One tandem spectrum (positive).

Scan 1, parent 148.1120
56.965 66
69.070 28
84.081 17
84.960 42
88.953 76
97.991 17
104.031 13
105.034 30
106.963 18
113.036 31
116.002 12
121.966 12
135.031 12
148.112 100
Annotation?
Assigned ions: 84.081 C5H10N+, 69.070 C5H9+. Ion formula probably C10H14N+. Much of the strong signal is not assigned to this ion. It comes off at 63 s.

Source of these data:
Organism: Homo sapiens
MS platform: Q Exactive
Study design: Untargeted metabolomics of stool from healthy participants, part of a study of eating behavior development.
Method: C18 RP-UHPLC, Q Exactive, positive mode
Material: stool
Extract: ethanol-water (9:1)
Clinical group: healthy
Data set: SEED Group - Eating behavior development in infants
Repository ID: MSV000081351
